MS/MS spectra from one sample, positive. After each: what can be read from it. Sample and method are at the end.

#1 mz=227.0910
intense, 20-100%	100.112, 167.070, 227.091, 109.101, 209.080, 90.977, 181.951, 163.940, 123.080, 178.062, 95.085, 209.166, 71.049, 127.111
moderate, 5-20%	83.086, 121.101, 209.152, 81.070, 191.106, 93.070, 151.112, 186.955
Likely formula C11H14O5 ([M+H]+, ion C11H15O5+). RT 2.0 min.
Fragment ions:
71.049 C4H7O+
81.070 C6H9+
83.086 C6H11+
93.070 C7H9+
95.085 C7H11+
109.101 C8H13+
121.101 C9H13+
123.080 C8H11O+
127.111 C8H15O+ loss of C3O4
167.070 C9H11O3+ loss of C2H4O2
178.062 C10H10O3+•
209.080 C11H13O4+ loss of H2O
227.091 C11H15O5+ precursor

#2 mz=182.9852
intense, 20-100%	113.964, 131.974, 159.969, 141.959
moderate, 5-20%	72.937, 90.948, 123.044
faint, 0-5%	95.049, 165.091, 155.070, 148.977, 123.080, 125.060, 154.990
Likely inorganic or metal-containing ion. RT 2.0 min.

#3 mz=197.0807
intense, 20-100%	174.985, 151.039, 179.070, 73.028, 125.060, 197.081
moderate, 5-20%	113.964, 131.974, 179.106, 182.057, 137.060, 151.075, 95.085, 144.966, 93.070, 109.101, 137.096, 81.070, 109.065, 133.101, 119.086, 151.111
Likely formula C10H12O4 ([M+H]+, ion C10H13O4+). Likely class: Organooxygen compounds. RT 2.0 min.
Chance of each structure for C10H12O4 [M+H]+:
20% beta-Hydroxypropiovanillone, COc1cc(C(=O)CCO)ccc1O
80% something else
Fragment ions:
73.028 C3H5O2+
81.070 C6H9+
93.070 C7H9+
95.085 C7H11+
109.065 C7H9O+ loss of C3H4O3
109.101 C8H13+ loss of C2O4
119.086 C9H11+ loss of CH2O4
125.060 C7H9O2+ loss of C3H4O2
137.060 C8H9O2+ loss of C2H4O2
151.039 C8H7O3+ loss of C2H6O
151.075 C9H11O2+ loss of CH2O2
179.070 C10H11O3+ loss of H2O
182.057 C9H10O4+•
197.081 C10H13O4+ precursor

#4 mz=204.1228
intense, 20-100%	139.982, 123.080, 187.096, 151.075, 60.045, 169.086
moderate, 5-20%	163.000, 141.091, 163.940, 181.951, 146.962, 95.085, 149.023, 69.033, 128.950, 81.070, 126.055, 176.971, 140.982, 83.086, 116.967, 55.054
Ion formula C9H18NO4+; adduct and structure open. RT 2.1 min.
Fragment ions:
55.054 C4H7+
69.033 C4H5O+
81.070 C6H9+
83.086 C6H11+
95.085 C7H11+
123.080 C8H11O+ loss of CH7NO3
141.091 C8H13O2+ loss of CH5NO2
151.075 C9H11O2+ loss of 2 H2O + NH3
169.086 C9H13O3+ loss of H2O + NH3
187.096 C9H15O4+ loss of NH3

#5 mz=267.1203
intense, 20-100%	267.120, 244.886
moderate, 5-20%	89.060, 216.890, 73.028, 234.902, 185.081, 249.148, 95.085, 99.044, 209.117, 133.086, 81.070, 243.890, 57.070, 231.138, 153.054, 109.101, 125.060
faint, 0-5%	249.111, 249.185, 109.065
Likely formula C12H20O5 ([M+Na]+, ion C12H20NaO5+). A better scan would help confirm this. RT 2.1 min.
Fragment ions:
57.070 C4H9+
73.028 C3H5O2+
81.070 C6H9+
89.060 C4H9O2+
95.085 C7H11+
99.044 C5H7O2+
109.065 C7H9O+
109.101 C8H13+
125.060 C7H9O2+
133.086 C6H13O3+
153.054 C8H9O3+
185.081 C9H13O4+ loss of C3H7NaO
209.117 C12H17O3+ loss of H3NaO2
249.111 C12H18NaO4+ loss of H2O
267.120 C12H20NaO5+ precursor

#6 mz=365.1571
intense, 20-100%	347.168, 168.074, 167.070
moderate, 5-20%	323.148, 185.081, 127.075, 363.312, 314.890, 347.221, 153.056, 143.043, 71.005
Ion formula C14H30KO8+; adduct and structure open. Another ion of the same compound would help confirm this. RT 2.1 min.

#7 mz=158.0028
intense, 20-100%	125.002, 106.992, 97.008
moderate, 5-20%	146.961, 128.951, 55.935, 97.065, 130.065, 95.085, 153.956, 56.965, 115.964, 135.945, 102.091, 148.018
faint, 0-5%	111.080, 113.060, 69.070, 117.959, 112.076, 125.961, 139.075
Formula: undetermined. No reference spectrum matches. RT 2.1 min.

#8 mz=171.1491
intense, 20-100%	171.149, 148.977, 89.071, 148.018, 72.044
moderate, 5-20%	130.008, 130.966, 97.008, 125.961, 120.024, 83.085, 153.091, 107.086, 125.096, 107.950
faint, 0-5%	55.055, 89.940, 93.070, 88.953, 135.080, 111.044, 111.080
Tentative composition C9H19N2O+. A better scan would help confirm this. RT 2.1 min.

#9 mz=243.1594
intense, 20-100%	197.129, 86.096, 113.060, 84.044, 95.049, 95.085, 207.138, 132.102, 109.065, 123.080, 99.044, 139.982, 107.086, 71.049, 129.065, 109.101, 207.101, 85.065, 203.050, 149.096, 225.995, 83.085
Losses from the precursor: 2 H2O to 207.138. By mass alone: 123.080 C8H11O+, 113.060 C6H9O2+, 109.101 C8H13+, 109.065 C7H9O+, 107.086 C8H11+, 99.044 C5H7O2+, 95.085 C7H11+, 95.049 C6H7O+, 86.096 C5H12N+, 85.065 C5H9O+, 83.085 C6H11+, 71.049 C4H7O+. Commonly read as 86.096 (leucine or isoleucine immonium), though other structures fit. Formula: undetermined. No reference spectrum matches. RT 2.1 min.

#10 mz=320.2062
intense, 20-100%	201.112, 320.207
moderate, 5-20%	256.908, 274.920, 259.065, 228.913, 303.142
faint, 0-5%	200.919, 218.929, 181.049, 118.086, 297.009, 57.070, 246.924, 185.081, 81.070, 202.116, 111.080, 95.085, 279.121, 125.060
Tentative composition C15H30NO6+. A better scan would help confirm this. RT 2.1 min.
Fragment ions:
57.070 C4H9+
201.112 C10H17O4+
320.207 C15H30NO6+ precursor

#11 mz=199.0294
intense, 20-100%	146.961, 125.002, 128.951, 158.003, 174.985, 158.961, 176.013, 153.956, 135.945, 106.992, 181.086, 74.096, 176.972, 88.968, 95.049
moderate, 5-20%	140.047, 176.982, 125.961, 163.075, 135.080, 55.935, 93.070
Formula: undetermined. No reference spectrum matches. RT 2.1 min.

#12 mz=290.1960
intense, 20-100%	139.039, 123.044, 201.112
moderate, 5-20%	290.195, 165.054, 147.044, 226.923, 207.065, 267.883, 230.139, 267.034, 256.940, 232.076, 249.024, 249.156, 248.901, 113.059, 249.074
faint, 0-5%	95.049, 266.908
Tentative composition C14H28NO5+. A better scan would help confirm this. RT 2.1 min.
Fragment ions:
95.049 C6H7O+
113.059 C6H9O2+
123.044 C7H7O2+
139.039 C7H7O3+
147.044 C9H7O2+
201.112 C10H17O4+ loss of C4H11NO
230.139 C11H20NO4+ loss of C3H8O
290.195 C14H28NO5+ precursor

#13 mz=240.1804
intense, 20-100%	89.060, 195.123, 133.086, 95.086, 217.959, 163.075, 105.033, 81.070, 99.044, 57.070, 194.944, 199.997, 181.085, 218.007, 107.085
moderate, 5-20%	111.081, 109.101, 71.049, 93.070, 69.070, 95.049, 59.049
Likely formula C10H22O5 ([M+NH4]+, ion C10H26NO5+). A better scan would help confirm this. RT 2.2 min.
Chance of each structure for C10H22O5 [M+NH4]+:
26% 3,6,9,12-Tetraoxatetradecan-1-ol, CCOCCOCCOCCOCCO
74% something else
Fragment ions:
57.070 C4H9+
59.049 C3H7O+
69.070 C5H9+
71.049 C4H7O+
81.070 C6H9+
89.060 C4H9O2+
93.070 C7H9+
95.049 C6H7O+
95.086 C7H11+
99.044 C5H7O2+
107.085 C8H11+
109.101 C8H13+
111.081 C7H11O+
195.123 C8H19O5+ loss of C2H7N

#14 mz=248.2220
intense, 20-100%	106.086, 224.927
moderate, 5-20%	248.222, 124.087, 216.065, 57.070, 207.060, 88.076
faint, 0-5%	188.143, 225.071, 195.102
By mass alone: 106.086 C4H12NO2+, 88.076 C4H10NO+, 57.070 C4H9+. Formula: undetermined. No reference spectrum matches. RT 2.2 min.

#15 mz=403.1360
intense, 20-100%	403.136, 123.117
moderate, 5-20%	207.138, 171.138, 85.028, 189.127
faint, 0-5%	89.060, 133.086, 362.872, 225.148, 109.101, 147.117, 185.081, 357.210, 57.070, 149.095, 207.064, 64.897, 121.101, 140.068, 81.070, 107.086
Tentative composition C19H24NaO8+. A better scan would help confirm this. RT 2.2 min.
Fragment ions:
57.070 C4H9+
81.070 C6H9+
85.028 C4H5O2+
89.060 C4H9O2+
107.086 C8H11+
109.101 C8H13+
121.101 C9H13+
123.117 C9H15+
133.086 C6H13O3+
147.117 C11H15+
149.095 C10H13O+
171.138 C10H19O2+
185.081 C9H13O4+
189.127 C13H17O+
207.064 C11H11O4+
207.138 C13H19O2+
225.148 C13H21O3+
403.136 C19H24NaO8+ precursor

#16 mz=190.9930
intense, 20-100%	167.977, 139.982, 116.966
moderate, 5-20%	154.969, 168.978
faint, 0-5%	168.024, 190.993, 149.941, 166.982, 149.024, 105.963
Likely inorganic or metal-containing ion. RT 2.2 min.

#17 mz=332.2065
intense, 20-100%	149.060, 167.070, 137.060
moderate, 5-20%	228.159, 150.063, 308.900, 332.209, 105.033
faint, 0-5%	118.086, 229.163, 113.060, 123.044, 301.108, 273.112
Likely formula C16H26O6 ([M+NH4]+, ion C16H30NO6+). A better scan would help confirm this. RT 2.2 min.
Fragment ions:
105.033 C7H5O+
113.060 C6H9O2+
137.060 C8H9O2+
149.060 C9H9O2+
167.070 C9H11O3+
228.159 C12H22NO3+
332.209 C16H30NO6+ precursor

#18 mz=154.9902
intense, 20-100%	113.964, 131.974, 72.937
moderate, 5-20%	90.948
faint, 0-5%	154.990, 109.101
Likely inorganic or metal-containing ion. RT 2.2 min.

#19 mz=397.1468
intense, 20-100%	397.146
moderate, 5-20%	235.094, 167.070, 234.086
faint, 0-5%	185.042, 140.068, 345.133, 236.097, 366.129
[M+Na]+ of C17H26O9; a weak lead is Dihydrosyringin, COc1cc(CCCO)cc(OC)c1OC1OC(CO)C(O)C(O)C1O or something close to it. RT 2.2 min.
Chance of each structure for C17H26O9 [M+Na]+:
41% Dihydrosyringin, COc1cc(CCCO)cc(OC)c1OC1OC(CO)C(O)C(O)C1O
59% something else
Fragment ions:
167.070 C9H11O3+
185.042 C6H10NaO5+
234.086 C11H15NaO4+•
235.094 C11H16NaO4+
397.146 C17H26NaO9+ precursor

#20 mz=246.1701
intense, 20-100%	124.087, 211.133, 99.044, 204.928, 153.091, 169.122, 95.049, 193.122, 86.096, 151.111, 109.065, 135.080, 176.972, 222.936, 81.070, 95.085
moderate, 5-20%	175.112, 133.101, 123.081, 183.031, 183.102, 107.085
Ion formula C12H24NO4+; adduct and structure open. RT 2.2 min.
Fragment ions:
81.070 C6H9+
95.049 C6H7O+
95.085 C7H11+
99.044 C5H7O2+
107.085 C8H11+
109.065 C7H9O+
123.081 C8H11O+
133.101 C10H13+
135.080 C9H11O+
151.111 C10H15O+ loss of C2H9NO3
153.091 C9H13O2+ loss of C3H11NO2
169.122 C10H17O2+ loss of C2H7NO2
175.112 C12H15O+ loss of H9NO3
183.102 C10H15O3+ loss of C2H9NO
193.122 C12H17O2+ loss of 2 H2O + NH3
211.133 C12H19O3+ loss of H2O + NH3

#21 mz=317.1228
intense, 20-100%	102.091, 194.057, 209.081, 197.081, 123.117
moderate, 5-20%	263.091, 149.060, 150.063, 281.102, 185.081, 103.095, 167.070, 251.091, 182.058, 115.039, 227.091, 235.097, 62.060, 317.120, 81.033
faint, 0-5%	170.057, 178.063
Likely formula C14H20O8 ([M+H]+, ion C14H21O8+). RT 2.2 min.
Fragment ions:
81.033 C5H5O+
115.039 C5H7O3+
123.117 C9H15+
149.060 C9H9O2+
167.070 C9H11O3+
185.081 C9H13O4+
194.057 C10H10O4+•
197.081 C10H13O4+
209.081 C11H13O4+
227.091 C11H15O5+ loss of C3H6O3
235.097 C13H15O4+ loss of CH6O4
251.091 C13H15O5+ loss of CH6O3
263.091 C14H15O5+ loss of 3 H2O
281.102 C14H17O6+ loss of 2 H2O
317.120 C14H21O8+ precursor

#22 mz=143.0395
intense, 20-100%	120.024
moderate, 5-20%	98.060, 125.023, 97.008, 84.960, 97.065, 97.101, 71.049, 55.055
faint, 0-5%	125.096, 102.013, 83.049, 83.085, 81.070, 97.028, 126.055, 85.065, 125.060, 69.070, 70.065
By mass alone: 98.060 C5H8NO+, 97.065 C6H9O+, 71.049 C4H7O+. Formula: undetermined. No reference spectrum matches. RT 2.3 min.

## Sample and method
Source given for the study: built environment
Instrument: Q Exactive
Study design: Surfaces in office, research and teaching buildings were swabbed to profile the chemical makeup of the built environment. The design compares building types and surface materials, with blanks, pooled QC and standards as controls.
Setting: research building
Method: C18 positive ESI Q Exactive Plus
Extract: 50% ethanol
Surface location: building_door_handle
Material: metal surface swab
Project: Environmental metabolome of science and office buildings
Tags: built environment
MassIVE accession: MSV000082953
